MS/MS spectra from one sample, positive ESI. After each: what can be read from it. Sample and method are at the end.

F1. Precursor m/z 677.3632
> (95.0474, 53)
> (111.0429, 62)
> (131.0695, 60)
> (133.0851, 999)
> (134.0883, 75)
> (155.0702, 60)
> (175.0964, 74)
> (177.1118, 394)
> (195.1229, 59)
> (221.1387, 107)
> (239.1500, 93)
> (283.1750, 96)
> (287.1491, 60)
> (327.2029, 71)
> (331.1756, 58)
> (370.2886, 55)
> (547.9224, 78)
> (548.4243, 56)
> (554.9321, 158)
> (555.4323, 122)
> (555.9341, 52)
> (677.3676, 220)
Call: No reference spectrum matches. Formula candidates: C40H53O9+ 0.16. RT 358 s.

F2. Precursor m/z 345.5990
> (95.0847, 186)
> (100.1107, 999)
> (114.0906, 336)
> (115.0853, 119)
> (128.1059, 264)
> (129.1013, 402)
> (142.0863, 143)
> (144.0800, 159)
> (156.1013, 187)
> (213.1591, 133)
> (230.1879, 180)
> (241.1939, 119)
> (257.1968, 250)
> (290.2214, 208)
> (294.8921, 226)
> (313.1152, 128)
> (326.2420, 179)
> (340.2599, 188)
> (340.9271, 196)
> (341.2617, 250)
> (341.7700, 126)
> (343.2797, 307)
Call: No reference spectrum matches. No confident formula. Fragments with one fitting formula: 115.0853 C5H11N2O+, 100.1107 C6H14N+. RT 360 s.

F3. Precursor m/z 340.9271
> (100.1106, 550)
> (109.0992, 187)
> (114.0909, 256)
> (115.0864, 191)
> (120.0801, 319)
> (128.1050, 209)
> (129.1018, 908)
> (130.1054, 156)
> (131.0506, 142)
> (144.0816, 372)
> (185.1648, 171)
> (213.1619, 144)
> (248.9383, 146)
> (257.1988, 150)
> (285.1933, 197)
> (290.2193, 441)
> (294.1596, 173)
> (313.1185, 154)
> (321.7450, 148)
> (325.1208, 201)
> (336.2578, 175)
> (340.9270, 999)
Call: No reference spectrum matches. No confident formula. Fragments with one fitting formula: 115.0864 C5H11N2O+, 100.1106 C6H14N+. RT 361 s.

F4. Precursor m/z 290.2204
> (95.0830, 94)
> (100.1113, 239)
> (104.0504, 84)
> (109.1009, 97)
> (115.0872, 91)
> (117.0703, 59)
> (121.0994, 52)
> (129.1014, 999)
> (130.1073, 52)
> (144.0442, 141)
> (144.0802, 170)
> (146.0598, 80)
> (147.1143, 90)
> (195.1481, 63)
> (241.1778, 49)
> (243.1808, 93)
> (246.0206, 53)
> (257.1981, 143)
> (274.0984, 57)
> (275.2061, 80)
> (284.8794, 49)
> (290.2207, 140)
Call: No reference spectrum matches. Formula candidates: C17H28N3O+ 0.39. Fragments with one fitting formula: 115.0872 C5H11N2O+, 100.1113 C6H14N+. RT 363 s.

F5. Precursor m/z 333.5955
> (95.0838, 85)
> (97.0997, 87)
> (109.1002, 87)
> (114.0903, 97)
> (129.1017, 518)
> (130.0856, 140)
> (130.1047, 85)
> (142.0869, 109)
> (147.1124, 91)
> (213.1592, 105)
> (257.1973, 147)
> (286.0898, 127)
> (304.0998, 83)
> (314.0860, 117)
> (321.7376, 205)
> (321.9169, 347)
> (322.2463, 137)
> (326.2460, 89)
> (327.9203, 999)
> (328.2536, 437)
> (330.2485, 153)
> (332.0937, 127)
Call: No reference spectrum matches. No confident formula. Fragments with one fitting formula: 97.0997 C7H13+. RT 366 s.

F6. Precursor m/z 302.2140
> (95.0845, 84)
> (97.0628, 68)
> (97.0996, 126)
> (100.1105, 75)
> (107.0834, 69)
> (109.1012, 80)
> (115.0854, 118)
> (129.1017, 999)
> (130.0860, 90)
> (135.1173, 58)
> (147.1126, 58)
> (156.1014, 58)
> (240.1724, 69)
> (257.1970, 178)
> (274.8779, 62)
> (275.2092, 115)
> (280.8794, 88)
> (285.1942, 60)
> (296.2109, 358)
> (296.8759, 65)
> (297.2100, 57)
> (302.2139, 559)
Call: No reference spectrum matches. No confident formula. Fragments with one fitting formula: 135.1173 C10H15+, 115.0854 C5H11N2O+, 109.1012 C8H13+, 100.1105 C6H14N+, 97.0996 C7H13+. RT 368 s.

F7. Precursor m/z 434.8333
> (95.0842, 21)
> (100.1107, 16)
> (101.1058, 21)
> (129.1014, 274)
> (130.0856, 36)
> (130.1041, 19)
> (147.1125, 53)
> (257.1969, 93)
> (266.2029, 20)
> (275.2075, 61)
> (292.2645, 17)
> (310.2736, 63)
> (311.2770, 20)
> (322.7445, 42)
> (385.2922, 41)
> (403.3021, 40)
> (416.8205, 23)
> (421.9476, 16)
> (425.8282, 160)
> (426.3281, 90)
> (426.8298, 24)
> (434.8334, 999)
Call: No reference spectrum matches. No confident formula. Fragments with one fitting formula: 101.1058 C5H13N2+, 100.1107 C6H14N+. RT 370 s.

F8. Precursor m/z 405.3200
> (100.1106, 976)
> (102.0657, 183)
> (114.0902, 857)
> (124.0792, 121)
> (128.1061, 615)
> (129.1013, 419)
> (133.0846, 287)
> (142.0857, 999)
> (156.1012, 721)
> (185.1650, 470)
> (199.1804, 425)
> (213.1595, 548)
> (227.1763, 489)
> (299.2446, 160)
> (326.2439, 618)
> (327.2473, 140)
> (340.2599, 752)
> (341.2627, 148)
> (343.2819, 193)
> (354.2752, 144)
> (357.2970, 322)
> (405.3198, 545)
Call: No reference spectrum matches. Formula candidates: C23H41N4O2+ 0.11. Fragments with one fitting formula: 100.1106 C6H14N+. RT 372 s.

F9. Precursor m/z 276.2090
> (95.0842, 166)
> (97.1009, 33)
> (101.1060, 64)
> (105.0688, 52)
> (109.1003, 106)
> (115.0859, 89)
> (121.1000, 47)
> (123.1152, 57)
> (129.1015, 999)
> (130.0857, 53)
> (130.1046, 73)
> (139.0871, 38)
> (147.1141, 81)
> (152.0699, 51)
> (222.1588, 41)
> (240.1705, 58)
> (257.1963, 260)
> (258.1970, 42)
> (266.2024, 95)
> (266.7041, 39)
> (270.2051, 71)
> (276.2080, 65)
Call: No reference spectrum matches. No confident formula. Fragments with one fitting formula: 115.0859 C5H11N2O+, 101.1060 C5H13N2+. RT 372 s.

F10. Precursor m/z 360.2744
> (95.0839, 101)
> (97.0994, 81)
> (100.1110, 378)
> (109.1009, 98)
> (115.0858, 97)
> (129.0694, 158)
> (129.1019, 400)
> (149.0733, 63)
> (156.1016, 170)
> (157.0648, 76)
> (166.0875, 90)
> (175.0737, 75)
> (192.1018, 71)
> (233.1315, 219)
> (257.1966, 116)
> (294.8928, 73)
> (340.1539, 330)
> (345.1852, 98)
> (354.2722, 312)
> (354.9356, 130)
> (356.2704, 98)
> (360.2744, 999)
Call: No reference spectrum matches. No confident formula. Fragments with one fitting formula: 115.0858 C5H11N2O+, 100.1110 C6H14N+, 97.0994 C7H13+. RT 376 s.

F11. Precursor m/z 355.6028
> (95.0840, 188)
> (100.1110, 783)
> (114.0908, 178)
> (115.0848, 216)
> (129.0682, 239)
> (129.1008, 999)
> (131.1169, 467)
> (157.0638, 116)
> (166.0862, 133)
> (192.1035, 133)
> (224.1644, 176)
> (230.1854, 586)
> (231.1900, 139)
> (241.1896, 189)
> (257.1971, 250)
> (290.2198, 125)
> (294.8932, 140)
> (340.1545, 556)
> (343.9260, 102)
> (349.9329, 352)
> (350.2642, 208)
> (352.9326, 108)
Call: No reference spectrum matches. No confident formula. Fragments with one fitting formula: 115.0848 C5H11N2O+, 100.1110 C6H14N+. RT 376 s.

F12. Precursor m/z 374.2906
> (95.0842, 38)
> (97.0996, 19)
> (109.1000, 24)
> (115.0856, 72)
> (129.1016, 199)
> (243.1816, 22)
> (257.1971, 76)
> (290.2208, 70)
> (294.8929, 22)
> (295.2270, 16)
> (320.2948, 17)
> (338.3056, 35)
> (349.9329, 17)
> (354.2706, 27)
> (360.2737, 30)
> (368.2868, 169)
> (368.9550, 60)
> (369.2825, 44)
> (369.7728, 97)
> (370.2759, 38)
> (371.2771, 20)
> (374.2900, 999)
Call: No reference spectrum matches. No confident formula. Fragments with one fitting formula: 115.0856 C5H11N2O+, 97.0996 C7H13+. RT 377 s.

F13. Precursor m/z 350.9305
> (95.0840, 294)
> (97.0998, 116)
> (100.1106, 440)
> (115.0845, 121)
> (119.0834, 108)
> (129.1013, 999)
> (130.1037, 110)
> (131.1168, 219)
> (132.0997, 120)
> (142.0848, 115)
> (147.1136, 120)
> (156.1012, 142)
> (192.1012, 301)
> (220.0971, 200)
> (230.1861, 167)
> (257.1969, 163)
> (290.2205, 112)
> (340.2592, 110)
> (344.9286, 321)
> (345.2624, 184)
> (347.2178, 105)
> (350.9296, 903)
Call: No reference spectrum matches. No confident formula. Fragments with one fitting formula: 115.0845 C5H11N2O+, 100.1106 C6H14N+, 97.0998 C7H13+. RT 378 s.

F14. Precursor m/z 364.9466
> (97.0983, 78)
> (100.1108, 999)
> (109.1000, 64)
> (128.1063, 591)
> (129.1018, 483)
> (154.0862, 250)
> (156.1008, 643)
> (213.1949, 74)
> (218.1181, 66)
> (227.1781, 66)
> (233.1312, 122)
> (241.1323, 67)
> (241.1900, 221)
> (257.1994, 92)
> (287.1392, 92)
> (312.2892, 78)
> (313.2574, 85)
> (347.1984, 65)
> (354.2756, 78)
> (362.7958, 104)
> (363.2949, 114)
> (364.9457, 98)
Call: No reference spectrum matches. No confident formula. Fragments with one fitting formula: 100.1108 C6H14N+. RT 379 s.

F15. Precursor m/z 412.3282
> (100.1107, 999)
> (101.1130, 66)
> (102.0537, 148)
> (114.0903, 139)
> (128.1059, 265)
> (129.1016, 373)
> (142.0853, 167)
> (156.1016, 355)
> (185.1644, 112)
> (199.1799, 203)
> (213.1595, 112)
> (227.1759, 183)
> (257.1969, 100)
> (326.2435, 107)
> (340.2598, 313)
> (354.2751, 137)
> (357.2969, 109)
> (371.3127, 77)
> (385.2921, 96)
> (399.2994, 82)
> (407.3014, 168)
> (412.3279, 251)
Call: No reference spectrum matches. No confident formula. Fragments with one fitting formula: 102.0537 C4H8NO2+, 100.1107 C6H14N+. RT 381 s.

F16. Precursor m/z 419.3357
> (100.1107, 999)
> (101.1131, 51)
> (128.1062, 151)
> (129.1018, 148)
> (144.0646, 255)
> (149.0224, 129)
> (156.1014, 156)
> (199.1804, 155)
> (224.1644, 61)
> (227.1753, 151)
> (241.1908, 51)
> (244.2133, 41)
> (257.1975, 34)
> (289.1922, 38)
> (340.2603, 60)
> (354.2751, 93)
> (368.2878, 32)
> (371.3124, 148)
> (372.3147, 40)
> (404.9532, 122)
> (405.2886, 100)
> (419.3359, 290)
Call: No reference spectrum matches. Formula candidates: C24H43N4O2+ 0.12. Fragments with one fitting formula: 100.1107 C6H14N+. RT 383 s.

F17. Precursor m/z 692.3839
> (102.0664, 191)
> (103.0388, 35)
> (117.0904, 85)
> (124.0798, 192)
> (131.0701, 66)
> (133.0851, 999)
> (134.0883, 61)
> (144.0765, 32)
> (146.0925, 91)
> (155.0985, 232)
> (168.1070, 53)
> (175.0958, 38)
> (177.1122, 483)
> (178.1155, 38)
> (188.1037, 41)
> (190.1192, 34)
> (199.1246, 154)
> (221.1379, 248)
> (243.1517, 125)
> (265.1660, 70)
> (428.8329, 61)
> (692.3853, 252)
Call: Best ion formula, uncertain: C33H58NO14+. A better scan would help confirm this. RT 383 s.
Peaks:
m/z 117.0904 C6H13O2+
m/z 131.0701 C6H11O3+
m/z 133.0851 C6H13O3+
m/z 177.1122 C8H17O4+
m/z 221.1379 C10H21O5+
m/z 692.3853 C33H58NO14+ precursor

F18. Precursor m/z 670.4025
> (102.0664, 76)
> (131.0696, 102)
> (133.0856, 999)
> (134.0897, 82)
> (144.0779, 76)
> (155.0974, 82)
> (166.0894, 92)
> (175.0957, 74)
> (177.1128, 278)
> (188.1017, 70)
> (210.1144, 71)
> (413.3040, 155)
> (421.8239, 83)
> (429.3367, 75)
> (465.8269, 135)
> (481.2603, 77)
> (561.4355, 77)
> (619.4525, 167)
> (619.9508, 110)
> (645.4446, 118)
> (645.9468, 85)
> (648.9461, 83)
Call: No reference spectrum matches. Formula candidates: C35H61NO9P+ 0.11. RT 385 s.

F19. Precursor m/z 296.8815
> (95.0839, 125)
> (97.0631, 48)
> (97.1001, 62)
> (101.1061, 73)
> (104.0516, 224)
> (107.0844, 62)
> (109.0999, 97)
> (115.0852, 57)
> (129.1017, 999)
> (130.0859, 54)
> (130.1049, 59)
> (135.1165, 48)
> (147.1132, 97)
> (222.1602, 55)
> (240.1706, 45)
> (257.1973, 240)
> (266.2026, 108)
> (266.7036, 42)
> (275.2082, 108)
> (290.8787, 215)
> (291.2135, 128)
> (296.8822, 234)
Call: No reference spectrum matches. No confident formula. RT 388 s.

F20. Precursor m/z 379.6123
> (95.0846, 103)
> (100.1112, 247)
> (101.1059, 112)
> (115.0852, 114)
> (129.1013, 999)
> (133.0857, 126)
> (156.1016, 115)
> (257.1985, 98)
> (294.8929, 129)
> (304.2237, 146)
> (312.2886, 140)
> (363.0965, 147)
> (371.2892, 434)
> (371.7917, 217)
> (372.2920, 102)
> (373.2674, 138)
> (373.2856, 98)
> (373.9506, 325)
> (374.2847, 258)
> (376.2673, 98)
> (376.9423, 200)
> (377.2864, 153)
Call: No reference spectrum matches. No confident formula. Fragments with one fitting formula: 115.0852 C5H11N2O+, 101.1059 C5H13N2+, 100.1112 C6H14N+. RT 389 s.

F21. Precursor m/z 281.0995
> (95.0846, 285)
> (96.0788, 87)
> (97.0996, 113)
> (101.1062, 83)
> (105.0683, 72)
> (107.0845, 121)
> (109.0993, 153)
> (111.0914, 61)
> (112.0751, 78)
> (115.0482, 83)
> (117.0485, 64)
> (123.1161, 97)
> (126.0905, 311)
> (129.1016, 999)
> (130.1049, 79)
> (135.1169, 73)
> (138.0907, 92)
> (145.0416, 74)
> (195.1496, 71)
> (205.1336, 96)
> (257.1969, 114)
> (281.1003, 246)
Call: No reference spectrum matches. No confident formula. Fragments with one fitting formula: 135.1169 C10H15+, 115.0482 C4H7N2O2+, 101.1062 C5H13N2+, 97.0996 C7H13+. RT 393 s.

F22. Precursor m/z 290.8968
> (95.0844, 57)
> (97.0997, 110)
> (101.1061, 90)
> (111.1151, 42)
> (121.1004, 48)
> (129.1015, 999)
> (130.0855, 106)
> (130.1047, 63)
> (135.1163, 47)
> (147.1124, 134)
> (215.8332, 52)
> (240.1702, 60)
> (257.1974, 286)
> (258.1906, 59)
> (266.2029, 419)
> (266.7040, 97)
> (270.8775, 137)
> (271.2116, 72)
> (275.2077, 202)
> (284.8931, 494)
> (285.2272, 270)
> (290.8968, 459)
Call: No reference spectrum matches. No confident formula. RT 397 s.

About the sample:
Sample origin: Photorhabdus or Xenorhabdus
Instrument: impact
Preparation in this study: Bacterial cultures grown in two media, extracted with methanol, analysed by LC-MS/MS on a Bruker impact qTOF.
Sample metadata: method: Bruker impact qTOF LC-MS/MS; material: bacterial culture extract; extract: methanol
Title: PhotoXeno Thai screen
